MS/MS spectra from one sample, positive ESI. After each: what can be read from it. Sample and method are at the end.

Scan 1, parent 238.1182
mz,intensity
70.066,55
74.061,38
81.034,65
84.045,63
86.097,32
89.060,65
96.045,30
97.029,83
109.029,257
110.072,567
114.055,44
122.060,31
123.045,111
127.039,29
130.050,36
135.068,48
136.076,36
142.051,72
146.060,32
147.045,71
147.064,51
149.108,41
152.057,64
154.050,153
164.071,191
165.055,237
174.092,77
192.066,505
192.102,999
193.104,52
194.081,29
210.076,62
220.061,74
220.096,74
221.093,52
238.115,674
Fragments with one fitting formula: 154.050 C7H8NO3+, 142.051 C6H8NO3+, 123.045 C7H7O2+, 110.072 C5H8N3+, 109.029 C6H5O2+, 97.029 C5H5O2+, 89.060 C4H9O2+, 84.045 C4H6NO+, 81.034 C5H5O+, 70.066 C4H8N+. Formula: undetermined. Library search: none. RT 274 s.

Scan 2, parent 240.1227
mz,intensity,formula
70.066,71,C4H8N+
81.034,33,
84.045,128,C4H6NO+
86.097,39,
96.045,71,C5H6NO+
97.029,34,
99.045,23,
109.029,27,
110.072,33,
111.045,45,C6H7O2+
112.051,23,
114.056,64,C5H8NO2+
119.050,48,C8H7O+
123.045,122,C7H7O2+
125.048,82,
129.066,23,
130.050,46,C5H8NO3+
135.068,21,
138.055,53,C7H8NO2+
147.045,87,C9H7O2+ (loss of C3H11NO2)
148.076,230,C9H10NO+ (loss of C3H8O3)
162.055,70,C9H8NO2+ (loss of C3H10O2)
165.055,295,C9H9O3+ (loss of C3H9NO)
166.123,26,
176.070,28,
181.098,38,
184.060,30,
194.082,999,C10H12NO3+ (loss of C2H6O)
194.117,255,
195.086,38,
204.066,112,
210.112,45,
212.129,24,
222.075,184,
222.114,33,
240.124,304,precursor
Tentatively 3-(4-hydroxyphenyl)-2-(2-hydroxypropylamino)propanoic acid, CC(O)CNC(Cc1ccc(O)cc1)C(=O)O or a related isomer (C12H17NO4, [M+H]+). Class: Carboxylic acids and derivatives. RT 274 s.
Candidates for C12H17NO4 [M+H]+, with the chance of each: 3-(4-hydroxyphenyl)-2-(2-hydroxypropylamino)propanoic acid, CC(O)CNC(Cc1ccc(O)cc1)C(=O)O: 26% | CC(CO)NC(Cc1ccc(O)cc1)C(=O)O: 21% | 3-(4-hydroxyphenyl)-2-(3-hydroxypropylamino)propanoic acid, O=C(O)C(Cc1ccc(O)cc1)NCCCO: 6% | not listed: 47%

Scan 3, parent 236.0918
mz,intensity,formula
59.021,16,
69.034,15,C4H5O+
70.066,70,C4H8N+
72.082,16,C4H10N+
81.034,29,C5H5O+
84.045,20,C4H6NO+
84.081,28,C5H10N+
86.097,30,
95.050,19,C6H7O+
97.029,25,C5H5O2+
98.061,20,C5H8NO+
108.045,21,C6H6NO+
122.060,20,
123.045,29,C7H7O2+
130.050,15,C5H8NO3+
146.060,22,C9H8NO+ (loss of C3H6O3)
148.076,45,C9H10NO+ (loss of C3H4O3)
149.060,19,C9H9O2+ (loss of C3H5NO2)
155.082,25,
156.076,16,
162.092,17,C10H12NO+ (loss of C2H2O3)
166.087,16,C9H12NO2+ (loss of C3H2O2)
172.060,19,C7H10NO4+ (loss of C5H4)
176.070,24,C10H10NO2+ (loss of C2H4O2)
190.084,33,
190.100,27,
192.100,20,
193.074,26,C10H11NO3+•
194.081,15,C10H12NO3+ (loss of C2H2O)
195.025,18,
208.095,15,
213.035,29,
218.055,37,
218.082,71,C12H12NO3+ (loss of H2O)
218.139,81,
236.092,999,precursor
Tentative composition C12H14NO4+. RT 271 s.

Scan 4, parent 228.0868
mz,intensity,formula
69.034,75,C4H5O+
70.066,84,C4H8N+
72.082,123,C4H10N+
81.034,93,C5H5O+
84.045,89,C4H6NO+
85.066,64,C5H9O+
86.097,95,
96.045,81,C5H6NO+
97.029,348,C5H5O2+
98.061,75,C5H8NO+
114.055,70,C5H8NO2+
126.055,77,C6H8NO2+
140.035,135,C6H6NO3+ (loss of C4H8O2)
141.055,123,C7H9O3+ (loss of C3H5NO2)
142.087,214,C7H12NO2+ (loss of C3H2O3)
163.941,91,
164.071,92,C9H10NO2+ (loss of CH2O2 + H2O)
165.067,70,
166.087,83,C9H12NO2+ (loss of CH2O3)
168.066,81,C8H10NO3+ (loss of C2H4O2)
175.051,93,
182.081,417,C9H12NO3+ (loss of CH2O2)
182.097,143,
182.117,278,
183.114,102,
184.061,139,C8H10NO4+ (loss of C2H4O)
187.018,191,
192.067,108,C10H10NO3+ (loss of 2 H2O)
192.103,166,
193.061,273,
205.026,423,
210.040,80,
210.076,303,C10H12NO4+ (loss of H2O)
210.113,308,
211.073,235,
228.087,999,precursor
Tentative composition C10H14NO5+. RT 273 s.

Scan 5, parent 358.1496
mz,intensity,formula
70.066,62,C4H8N+
72.082,100,C4H10N+
73.029,15,C3H5O2+
73.084,13,
81.034,26,C5H5O+
84.045,22,C4H6NO+
84.081,15,C5H10N+
97.029,39,C5H5O2+
102.055,11,C4H8NO2+
111.045,16,C6H7O2+
115.039,14,C5H7O3+
127.039,24,C6H7O3+
128.070,16,C6H10NO2+
130.050,58,C5H8NO3+
137.060,30,C8H9O2+
142.050,19,C6H8NO3+
144.065,20,C6H10NO3+
173.093,11,
180.066,27,C9H10NO3+
183.112,17,
186.089,12,
194.081,12,
196.097,53,
198.077,12,C9H12NO4+
226.072,17,C10H12NO5+
256.131,12,
262.107,17,
294.065,17,
294.100,17,
298.131,28,
312.078,29,
312.153,52,
322.130,32,C16H20NO6+ (loss of 2 H2O)
340.068,58,
340.141,165,C16H22NO7+ (loss of H2O)
358.151,999,precursor
Tentative composition C16H24NO8+. RT 274 s.

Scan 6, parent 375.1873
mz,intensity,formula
55.055,37,
70.066,42,C4H8N+
72.082,999,C4H10N+
84.045,61,C4H6NO+
84.081,17,
97.029,49,C5H5O2+
102.056,19,
117.103,321,C5H13N2O+
128.071,20,
130.050,130,C5H8NO3+
134.045,34,
137.060,26,
144.102,24,
148.060,34,
180.066,24,
182.082,23,
194.081,63,C10H12NO3+
200.141,38,
201.124,44,C9H17N2O3+
211.108,188,C10H15N2O3+
213.124,46,C10H17N2O3+
214.108,19,
226.072,122,C10H12NO5+
228.135,181,C10H18N3O3+
241.083,84,C10H13N2O5+
258.109,223,C10H16N3O5+
259.093,180,C10H15N2O6+
276.121,64,C10H18N3O6+ (loss of C5H9NO)
285.145,24,
309.108,17,
329.132,26,
339.158,85,
343.163,18,
357.122,54,
357.176,70,
358.153,30,
Tentatively Val-Gln-Glu, CC(C)C(N)C(=O)NC(CCC(N)=O)C(=O)NC(CCC(=O)O)C(=O)O or a related isomer (C15H26N4O7, [M+H]+). RT 274 s.

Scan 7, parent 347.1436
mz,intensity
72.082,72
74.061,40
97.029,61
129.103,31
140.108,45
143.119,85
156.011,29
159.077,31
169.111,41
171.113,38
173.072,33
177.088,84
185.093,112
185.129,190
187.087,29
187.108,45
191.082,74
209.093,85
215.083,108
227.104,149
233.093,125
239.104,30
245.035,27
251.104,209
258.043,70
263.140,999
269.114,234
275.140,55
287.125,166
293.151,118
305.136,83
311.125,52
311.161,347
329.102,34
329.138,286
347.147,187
Losses from the precursor: C2H4O2 to 287.125, C6H10O5 to 185.093. Fragments with one fitting formula: 143.119 C7H15N2O+, 97.029 C5H5O2+, 72.082 C4H10N+. Formula: undetermined. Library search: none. RT 272 s.

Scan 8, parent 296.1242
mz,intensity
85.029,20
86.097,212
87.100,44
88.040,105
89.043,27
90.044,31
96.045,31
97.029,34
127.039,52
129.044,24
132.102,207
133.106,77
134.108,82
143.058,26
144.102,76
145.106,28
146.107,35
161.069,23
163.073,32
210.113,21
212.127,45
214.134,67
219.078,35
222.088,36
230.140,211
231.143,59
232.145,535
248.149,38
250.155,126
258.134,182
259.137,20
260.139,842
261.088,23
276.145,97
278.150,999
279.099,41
Fragments with one fitting formula: 144.102 C7H14NO2+, 132.102 C6H14NO2+, 127.039 C6H7O3+, 88.040 C3H6NO2+, 86.097 C5H12N+. Formula: undetermined. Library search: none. RT 273 s.

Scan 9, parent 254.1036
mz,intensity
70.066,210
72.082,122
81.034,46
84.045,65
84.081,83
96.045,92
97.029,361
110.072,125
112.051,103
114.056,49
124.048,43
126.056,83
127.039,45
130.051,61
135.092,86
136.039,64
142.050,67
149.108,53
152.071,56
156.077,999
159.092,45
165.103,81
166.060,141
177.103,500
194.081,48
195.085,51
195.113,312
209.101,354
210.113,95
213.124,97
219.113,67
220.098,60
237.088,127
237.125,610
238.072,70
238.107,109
Fragments with one fitting formula: 152.071 C8H10NO2+, 149.108 C9H13N2+, 142.050 C6H8NO3+, 135.092 C8H11N2+, 130.051 C5H8NO3+, 126.056 C6H8NO2+, 112.051 C4H6N3O+, 110.072 C5H8N3+, 97.029 C5H5O2+, 96.045 C5H6NO+, 84.081 C5H10N+, 84.045 C4H6NO+, 70.066 C4H8N+. Formula: undetermined. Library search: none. RT 273 s.

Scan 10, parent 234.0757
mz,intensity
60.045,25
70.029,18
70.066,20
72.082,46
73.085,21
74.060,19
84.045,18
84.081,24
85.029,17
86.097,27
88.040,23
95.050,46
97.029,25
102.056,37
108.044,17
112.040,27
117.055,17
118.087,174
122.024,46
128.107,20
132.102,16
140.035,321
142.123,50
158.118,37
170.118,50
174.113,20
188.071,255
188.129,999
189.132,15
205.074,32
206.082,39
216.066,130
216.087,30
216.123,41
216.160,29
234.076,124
Composition C12H12NO4+; not identified further. RT 271 s.

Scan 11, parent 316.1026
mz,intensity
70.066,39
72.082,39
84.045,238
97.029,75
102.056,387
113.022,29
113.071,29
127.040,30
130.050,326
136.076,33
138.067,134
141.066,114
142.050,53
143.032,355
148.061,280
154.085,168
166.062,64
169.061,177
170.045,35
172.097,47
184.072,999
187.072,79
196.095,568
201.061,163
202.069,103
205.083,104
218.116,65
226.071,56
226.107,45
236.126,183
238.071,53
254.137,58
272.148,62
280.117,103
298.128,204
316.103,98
Fragments with one fitting formula: 169.061 C7H9N2O3+, 142.050 C6H8NO3+, 141.066 C6H9N2O2+, 138.067 C6H8N3O+, 130.050 C5H8NO3+, 102.056 C4H8NO2+, 97.029 C5H5O2+, 84.045 C4H6NO+. Formula: undetermined. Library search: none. RT 271 s.

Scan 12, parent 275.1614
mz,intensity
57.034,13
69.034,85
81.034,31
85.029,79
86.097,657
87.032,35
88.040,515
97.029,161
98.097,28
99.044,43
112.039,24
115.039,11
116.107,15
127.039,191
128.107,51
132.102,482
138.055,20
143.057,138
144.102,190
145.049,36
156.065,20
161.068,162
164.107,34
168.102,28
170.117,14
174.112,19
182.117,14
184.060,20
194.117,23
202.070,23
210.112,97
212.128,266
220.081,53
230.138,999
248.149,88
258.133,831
Fragments with one fitting formula: 97.029 C5H5O2+, 88.040 C3H6NO2+, 86.097 C5H12N+, 85.029 C4H5O2+, 69.034 C4H5O+. Formula: undetermined. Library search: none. RT 272 s.

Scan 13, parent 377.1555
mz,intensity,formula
57.034,54,C3H5O+
61.029,36,
70.066,122,C4H8N+
72.082,129,C4H10N+
73.029,225,C3H5O2+
84.045,44,C4H6NO+
84.081,39,
85.029,65,C4H5O2+
86.097,37,
97.029,108,C5H5O2+
115.040,41,C5H7O3+
130.051,168,C5H8NO3+
131.054,72,
148.062,53,C5H10NO4+
179.083,69,C9H11N2O2+
197.093,113,C9H13N2O3+
201.125,41,
202.107,37,
202.127,44,
209.092,64,C10H13N2O3+
215.103,155,C9H15N2O4+
215.139,345,C10H19N2O3+
226.072,51,C10H12NO5+
227.075,152,
227.103,141,C10H15N2O4+
227.140,51,C11H19N2O3+
230.072,76,
242.070,49,
245.086,55,
245.114,999,C10H17N2O5+
248.081,119,
260.080,36,
269.115,124,C12H17N2O5+
293.153,51,
341.138,45,
359.148,174,C15H23N2O8+ (loss of H2O)
Ion C15H25N2O9+, likely [M+H]+ of C15H24N2O9; structure open. RT 271 s.

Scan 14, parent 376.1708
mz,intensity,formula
70.066,50,C4H8N+
72.082,513,C4H10N+
73.029,85,C3H5O2+
73.085,95,
84.045,118,C4H6NO+
97.029,296,C5H5O2+
102.056,103,C4H8NO2+
111.044,54,C6H7O2+
112.040,117,C5H6NO2+
117.103,86,C5H13N2O+
118.106,46,
130.050,999,C5H8NO3+
137.060,195,C8H9O2+
142.050,51,C6H8NO3+
144.066,86,C6H10NO3+
144.102,142,C7H14NO2+
148.061,162,C5H10NO4+
179.070,86,
180.066,214,C9H10NO3+
183.113,158,C9H15N2O2+
201.124,263,C9H17N2O3+
208.061,94,
211.108,46,C10H15N2O3+
214.108,131,C10H16NO4+
226.072,913,C10H12NO5+
229.118,58,
232.119,99,C10H18NO5+
241.082,50,C10H13N2O5+
244.082,155,C10H14NO6+
245.114,176,C10H17N2O5+
259.089,99,
270.097,78,
322.129,48,
340.142,75,
358.152,347,
376.166,394,
Ion C15H26N3O8+, likely [M+H]+ of C15H25N3O8; structure open. RT 274 s.

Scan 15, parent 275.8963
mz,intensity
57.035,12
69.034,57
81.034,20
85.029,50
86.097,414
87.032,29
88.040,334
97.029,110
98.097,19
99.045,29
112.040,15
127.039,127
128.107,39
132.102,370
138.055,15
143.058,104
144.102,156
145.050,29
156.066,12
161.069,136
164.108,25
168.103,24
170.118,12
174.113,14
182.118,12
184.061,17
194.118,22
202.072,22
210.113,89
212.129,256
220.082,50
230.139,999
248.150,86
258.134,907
Formula: undetermined. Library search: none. RT 272 s.

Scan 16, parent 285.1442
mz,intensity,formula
70.066,101,C4H8N+
81.034,70,C5H5O+
84.081,38,C5H10N+
86.097,38,C5H12N+
97.029,48,C5H5O2+
99.045,34,C5H7O2+
112.076,53,C6H10NO+
128.071,65,C6H10NO2+
130.087,73,C6H12NO2+
141.995,32,
142.050,132,C6H8NO3+
142.087,56,C7H12NO2+
156.077,30,
168.066,36,C8H10NO3+
182.082,36,C9H12NO3+
195.114,48,C10H15N2O2+ (loss of C3H6O3)
196.097,40,C10H14NO3+ (loss of C3H7NO2)
198.125,170,
199.109,31,C9H15N2O3+ (loss of C4H6O2)
207.114,49,C11H15N2O2+ (loss of C2H6O3)
211.017,45,
216.046,33,
226.072,45,C10H12NO5+ (loss of C3H9N)
238.107,47,
239.105,63,C11H15N2O4+ (loss of C2H6O)
245.072,101,
249.124,39,C13H17N2O3+ (loss of 2 H2O)
255.007,80,
257.022,452,
258.024,33,
267.104,142,
267.136,152,C13H19N2O4+ (loss of H2O)
268.084,45,
268.137,96,
273.017,40,
285.147,999,precursor
Tentative composition C13H21N2O5+. Another ion of the same compound would help confirm this. RT 272 s.

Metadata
Source given for the study: cereal vinegar sediment (food)
Instrument: Q Exactive HF-X
Sample: extract: 80% methanol; method: positive mode, HSS T3, Q Exactive HF-X; material: cereal vinegar sediment
Data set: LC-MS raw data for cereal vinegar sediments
Tags: cereal vinegar sediment, LC-MS
Accession: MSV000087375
